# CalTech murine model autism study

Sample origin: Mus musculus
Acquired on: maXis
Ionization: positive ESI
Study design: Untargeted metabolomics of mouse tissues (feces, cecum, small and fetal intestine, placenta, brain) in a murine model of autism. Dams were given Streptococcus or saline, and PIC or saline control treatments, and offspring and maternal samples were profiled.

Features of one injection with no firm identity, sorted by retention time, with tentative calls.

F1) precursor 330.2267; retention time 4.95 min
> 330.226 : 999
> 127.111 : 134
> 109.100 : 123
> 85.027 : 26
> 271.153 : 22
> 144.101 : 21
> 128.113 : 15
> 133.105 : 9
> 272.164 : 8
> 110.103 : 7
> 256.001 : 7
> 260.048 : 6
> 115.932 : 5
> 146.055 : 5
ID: C17H32NO5+; most likely C17H31NO5 as [M+H]+. No structure assigned. (p = 0.86).
Assigned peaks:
- 85.027 = C4H5O2+
- 109.100 = C8H13+
- 127.111 = C8H15O+
- 144.101 = C7H14NO2+
- 271.153 = C14H23O5+ (C3H9N lost)
- 330.226 = C17H32NO5+ precursor

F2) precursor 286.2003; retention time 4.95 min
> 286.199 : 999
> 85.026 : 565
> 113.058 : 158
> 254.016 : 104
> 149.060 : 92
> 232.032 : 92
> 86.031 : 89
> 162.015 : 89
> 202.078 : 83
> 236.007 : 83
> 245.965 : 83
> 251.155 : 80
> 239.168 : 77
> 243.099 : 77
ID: Ion formula C15H28NO4+; adduct and structure open. A better scan would help confirm this.

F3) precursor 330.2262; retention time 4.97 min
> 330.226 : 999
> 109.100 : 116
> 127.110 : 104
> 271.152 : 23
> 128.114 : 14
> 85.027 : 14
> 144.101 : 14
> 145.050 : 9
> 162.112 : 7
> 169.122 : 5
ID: C17H32NO5+; most likely C17H31NO5 as [M+H]+. No structure assigned. (p = 0.86).
Assigned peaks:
- 85.027 = C4H5O2+
- 109.100 = C8H13+
- 127.110 = C8H15O+
- 144.101 = C7H14NO2+
- 162.112 = C7H16NO3+
- 169.122 = C10H17O2+
- 271.152 = C14H23O5+ (C3H9N lost)
- 330.226 = C17H32NO5+ precursor

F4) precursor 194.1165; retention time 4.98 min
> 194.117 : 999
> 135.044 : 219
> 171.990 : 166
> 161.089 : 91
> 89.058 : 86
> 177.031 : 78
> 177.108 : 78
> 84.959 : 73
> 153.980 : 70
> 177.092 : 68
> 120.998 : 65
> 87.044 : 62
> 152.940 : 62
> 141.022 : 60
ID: Ion formula probably C11H16NO2+.

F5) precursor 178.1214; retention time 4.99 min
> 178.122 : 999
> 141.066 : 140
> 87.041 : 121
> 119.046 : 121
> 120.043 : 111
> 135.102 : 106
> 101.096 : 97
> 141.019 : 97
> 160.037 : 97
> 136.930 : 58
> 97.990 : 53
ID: Ion formula probably C11H16NO+. A better scan would help confirm this.

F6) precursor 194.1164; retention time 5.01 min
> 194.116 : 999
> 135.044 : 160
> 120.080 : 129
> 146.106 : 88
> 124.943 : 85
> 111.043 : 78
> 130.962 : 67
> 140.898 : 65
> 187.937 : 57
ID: C11H16NO2+; most likely C11H15NO2 as [M+H]+. No structure assigned. (p = 0.88).
Assigned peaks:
- 111.043 = C6H7O2+ (C5H9N lost)
- 120.080 = C8H10N+ (C3H6O2 lost)
- 135.044 = C8H7O2+ (C3H9N lost)
- 194.116 = C11H16NO2+ precursor

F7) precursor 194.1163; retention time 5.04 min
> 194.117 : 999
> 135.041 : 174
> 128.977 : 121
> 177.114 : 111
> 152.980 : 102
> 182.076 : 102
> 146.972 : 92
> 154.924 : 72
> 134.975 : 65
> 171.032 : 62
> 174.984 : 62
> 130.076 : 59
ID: Ion formula probably C11H16NO2+. A better scan would help confirm this.

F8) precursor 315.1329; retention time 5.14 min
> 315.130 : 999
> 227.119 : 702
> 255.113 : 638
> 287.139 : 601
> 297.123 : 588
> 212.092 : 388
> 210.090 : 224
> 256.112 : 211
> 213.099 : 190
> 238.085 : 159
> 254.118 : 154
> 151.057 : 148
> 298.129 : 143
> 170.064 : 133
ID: Ion formula probably C17H19N2O4+. A better scan would help confirm this.

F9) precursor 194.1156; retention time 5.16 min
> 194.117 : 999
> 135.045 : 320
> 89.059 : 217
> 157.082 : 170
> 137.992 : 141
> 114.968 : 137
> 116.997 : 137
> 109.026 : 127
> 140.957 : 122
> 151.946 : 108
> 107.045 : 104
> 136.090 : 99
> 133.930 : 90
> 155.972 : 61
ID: Ion formula probably C11H16NO2+. A better scan would help confirm this.

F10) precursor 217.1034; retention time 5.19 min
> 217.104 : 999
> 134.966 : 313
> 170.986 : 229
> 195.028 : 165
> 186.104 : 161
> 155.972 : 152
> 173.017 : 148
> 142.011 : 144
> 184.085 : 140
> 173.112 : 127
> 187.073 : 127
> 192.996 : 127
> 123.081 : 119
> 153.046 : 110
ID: Mass differences fit CO2 to 173.112.

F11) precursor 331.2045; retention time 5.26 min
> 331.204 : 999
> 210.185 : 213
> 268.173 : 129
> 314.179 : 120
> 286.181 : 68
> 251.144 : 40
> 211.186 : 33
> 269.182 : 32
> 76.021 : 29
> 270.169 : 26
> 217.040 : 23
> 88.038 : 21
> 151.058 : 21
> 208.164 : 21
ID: Ion formula C16H31N2O3S+; adduct and structure open. A better scan would help confirm this.

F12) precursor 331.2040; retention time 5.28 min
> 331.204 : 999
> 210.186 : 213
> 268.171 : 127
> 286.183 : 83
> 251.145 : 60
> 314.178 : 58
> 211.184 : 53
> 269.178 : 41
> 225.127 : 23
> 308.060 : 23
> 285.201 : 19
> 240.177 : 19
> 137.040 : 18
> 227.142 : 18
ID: Ion formula C16H31N2O3S+; adduct and structure open. Likely class: Carboxylic acids and derivatives. A better scan would help confirm this. (p = 0.94).
Assigned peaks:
- 137.040 = C8H9S+
- 240.177 = C14H26NS+ (C2H5NO3 lost)
- 251.145 = C15H23OS+ (CH8N2O2 lost)
- 268.171 = C15H26NOS+ (CH5NO2 lost)
- 286.183 = C15H28NO2S+ (CH3NO lost)
- 314.178 = C16H28NO3S+ (NH3 lost)
- 331.204 = C16H31N2O3S+ precursor

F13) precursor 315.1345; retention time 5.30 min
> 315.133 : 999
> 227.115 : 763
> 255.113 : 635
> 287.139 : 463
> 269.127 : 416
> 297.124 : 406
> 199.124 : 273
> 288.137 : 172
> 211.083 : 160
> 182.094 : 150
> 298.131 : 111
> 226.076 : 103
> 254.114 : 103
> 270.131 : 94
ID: C17H19N2O4+; most likely C17H18N2O4 as [M+H]+. No structure assigned. (p = 0.82).
Assigned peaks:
- 182.094 = C13H12N+
- 211.083 = C10H13NO4+•
- 227.115 = C14H15N2O+ (C3H4O3 lost)
- 254.114 = C16H16NO2+ (CH3NO2 lost)
- 255.113 = C15H15N2O2+ (C2H4O2 lost)
- 269.127 = C16H17N2O2+ (CH2O2 lost)
- 315.133 = C17H19N2O4+ precursor

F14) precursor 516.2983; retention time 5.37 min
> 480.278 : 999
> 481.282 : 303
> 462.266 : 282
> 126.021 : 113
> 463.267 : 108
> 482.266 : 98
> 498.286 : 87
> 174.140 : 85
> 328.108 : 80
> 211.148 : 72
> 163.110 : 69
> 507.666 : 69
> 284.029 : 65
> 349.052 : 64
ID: C26H46NO7S+; most likely C26H45NO7S as [M+H]+. No structure assigned.

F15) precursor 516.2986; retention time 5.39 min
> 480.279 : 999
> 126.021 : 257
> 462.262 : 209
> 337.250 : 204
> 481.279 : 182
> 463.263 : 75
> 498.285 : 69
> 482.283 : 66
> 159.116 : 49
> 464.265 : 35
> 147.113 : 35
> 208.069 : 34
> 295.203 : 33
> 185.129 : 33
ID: Ion formula C26H46NO7S+; adduct and structure open.

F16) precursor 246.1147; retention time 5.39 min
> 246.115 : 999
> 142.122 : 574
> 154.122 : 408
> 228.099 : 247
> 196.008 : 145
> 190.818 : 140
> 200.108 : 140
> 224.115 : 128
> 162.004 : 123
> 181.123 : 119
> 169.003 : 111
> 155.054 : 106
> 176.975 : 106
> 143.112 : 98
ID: Ion formula C11H20NO3S+; adduct and structure open. A better scan would help confirm this.

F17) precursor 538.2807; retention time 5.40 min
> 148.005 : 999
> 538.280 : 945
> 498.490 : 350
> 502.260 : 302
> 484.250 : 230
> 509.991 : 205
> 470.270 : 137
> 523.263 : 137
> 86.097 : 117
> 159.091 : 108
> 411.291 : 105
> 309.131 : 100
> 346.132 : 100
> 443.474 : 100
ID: C26H45NNaO7S+; most likely C26H45NO7S as [M+Na]+. No structure assigned.

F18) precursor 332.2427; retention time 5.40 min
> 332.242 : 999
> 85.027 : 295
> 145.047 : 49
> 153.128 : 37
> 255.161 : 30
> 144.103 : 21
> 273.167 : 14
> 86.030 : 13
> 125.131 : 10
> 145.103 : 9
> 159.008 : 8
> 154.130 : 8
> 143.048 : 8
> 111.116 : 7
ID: Ion formula C17H34NO5+; adduct and structure open. A better scan would help confirm this. (p = 0.95).
Assigned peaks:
- 85.027 = C4H5O2+
- 145.047 = C6H9O4+
- 273.167 = C14H25O5+ (C3H9N lost)
- 332.242 = C17H34NO5+ precursor

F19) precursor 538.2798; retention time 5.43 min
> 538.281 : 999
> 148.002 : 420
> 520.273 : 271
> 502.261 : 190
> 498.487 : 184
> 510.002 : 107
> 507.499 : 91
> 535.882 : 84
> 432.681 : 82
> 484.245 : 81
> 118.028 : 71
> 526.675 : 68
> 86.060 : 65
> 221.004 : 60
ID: Ion formula probably C26H45NNaO7S+.

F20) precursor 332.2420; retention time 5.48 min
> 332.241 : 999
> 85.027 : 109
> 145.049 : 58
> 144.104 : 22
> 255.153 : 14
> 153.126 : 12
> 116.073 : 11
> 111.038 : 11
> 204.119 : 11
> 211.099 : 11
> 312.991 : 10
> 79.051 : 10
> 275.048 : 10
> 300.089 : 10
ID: Ion formula probably C17H34NO5+. Likely class: Fatty Acyls. (p = 0.79).
Assigned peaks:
- 85.027 = C4H5O2+
- 145.049 = C6H9O4+
- 153.126 = C10H17O+
- 332.241 = C17H34NO5+ precursor

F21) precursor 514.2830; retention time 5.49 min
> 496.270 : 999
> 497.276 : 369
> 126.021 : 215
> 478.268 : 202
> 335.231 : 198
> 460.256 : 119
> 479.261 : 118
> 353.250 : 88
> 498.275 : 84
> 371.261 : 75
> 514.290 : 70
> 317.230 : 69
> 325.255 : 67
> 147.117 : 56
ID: C26H44NO7S+; most likely C26H43NO7S as [M+H]+. No structure assigned. Likely class: Steroids and steroid derivatives. (p = 0.80).
Assigned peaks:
- 126.021 = C2H8NO3S+
- 147.117 = C11H15+
- 317.230 = C17H33O5+
- 325.255 = C20H37OS+
- 496.270 = C26H42NO6S+ (H2O lost)
Possible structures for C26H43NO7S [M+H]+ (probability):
- CC(CCC(=O)NCCS(=O)(=O)O)C1CCC2C3C(=O)C(O)C4CC(O)CCC4(C)C3CCC12C (in silico): 0.11
- 7-oxo-taurodeoxycholate, CC(CCC(=O)NCCS(=O)(=O)O)C1CCC2C3C(=O)CC4CC(O)CCC4(C)C3CC(O)C12C: 0.09
- none of these: 0.80

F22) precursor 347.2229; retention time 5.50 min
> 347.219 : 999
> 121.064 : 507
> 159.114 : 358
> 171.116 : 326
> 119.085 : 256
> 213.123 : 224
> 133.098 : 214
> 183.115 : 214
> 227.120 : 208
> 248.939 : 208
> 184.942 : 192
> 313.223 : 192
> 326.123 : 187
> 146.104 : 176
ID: Ion formula probably C21H31O4+. A better scan would help confirm this. Much of the strong signal is not assigned to this ion.

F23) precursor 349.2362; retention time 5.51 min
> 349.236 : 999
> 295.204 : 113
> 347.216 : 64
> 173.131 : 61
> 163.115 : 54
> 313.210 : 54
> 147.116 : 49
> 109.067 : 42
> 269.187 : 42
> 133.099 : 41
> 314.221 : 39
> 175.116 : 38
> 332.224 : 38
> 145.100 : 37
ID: C21H33O4+; most likely C21H32O4 as [M+H]+. No structure assigned.

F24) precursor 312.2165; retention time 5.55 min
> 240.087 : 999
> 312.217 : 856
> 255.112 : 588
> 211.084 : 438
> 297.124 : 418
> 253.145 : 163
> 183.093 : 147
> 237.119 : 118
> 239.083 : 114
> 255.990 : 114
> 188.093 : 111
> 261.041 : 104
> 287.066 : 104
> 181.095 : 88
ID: Ion formula probably C17H30NO4+. A better scan would help confirm this. Much of the strong signal is not assigned to this ion.

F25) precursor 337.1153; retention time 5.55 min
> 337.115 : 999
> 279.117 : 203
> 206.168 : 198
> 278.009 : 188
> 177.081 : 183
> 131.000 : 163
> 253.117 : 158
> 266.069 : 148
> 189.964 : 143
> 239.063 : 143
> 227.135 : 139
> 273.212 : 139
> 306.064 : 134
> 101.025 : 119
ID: Ion formula C17H18N2NaO4+; adduct and structure open. Another ion of the same compound would help confirm this.

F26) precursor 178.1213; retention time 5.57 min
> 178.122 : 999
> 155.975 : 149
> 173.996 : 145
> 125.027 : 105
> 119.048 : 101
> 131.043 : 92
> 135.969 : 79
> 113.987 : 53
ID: Ion formula C11H16NO+; adduct and structure open. A better scan would help confirm this.

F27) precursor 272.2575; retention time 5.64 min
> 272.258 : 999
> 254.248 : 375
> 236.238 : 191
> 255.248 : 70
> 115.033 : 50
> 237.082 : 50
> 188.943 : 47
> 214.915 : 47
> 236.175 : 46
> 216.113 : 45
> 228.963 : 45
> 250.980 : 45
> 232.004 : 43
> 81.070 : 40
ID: Ion formula C16H34NO2+; adduct and structure open.

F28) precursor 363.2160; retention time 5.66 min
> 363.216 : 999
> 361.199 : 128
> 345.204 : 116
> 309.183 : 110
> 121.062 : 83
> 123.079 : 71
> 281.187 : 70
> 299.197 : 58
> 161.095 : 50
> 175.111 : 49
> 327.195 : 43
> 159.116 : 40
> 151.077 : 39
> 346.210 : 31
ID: Ion formula C21H31O5+; adduct and structure open. Likely class: Steroids and steroid derivatives. (p = 1.00).
Assigned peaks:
- 123.079 = C8H11O+
- 159.116 = C12H15+
- 161.095 = C11H13O+
- 175.111 = C12H15O+
- 281.187 = C20H25O+ (CH6O4 lost)
- 299.197 = C20H27O2+ (CH2O2 + H2O lost)
- 309.183 = C21H25O2+ (3 H2O lost)
- 327.195 = C21H27O3+ (2 H2O lost)
- 345.204 = C21H29O4+ (H2O lost)
- 346.210 = C21H30O4+•
- 363.216 = C21H31O5+ precursor

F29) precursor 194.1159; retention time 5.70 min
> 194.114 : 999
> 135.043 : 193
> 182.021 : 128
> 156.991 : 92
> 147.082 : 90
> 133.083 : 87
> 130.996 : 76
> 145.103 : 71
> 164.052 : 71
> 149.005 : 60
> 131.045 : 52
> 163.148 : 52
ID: Ion formula probably C11H16NO2+. A better scan would help confirm this.
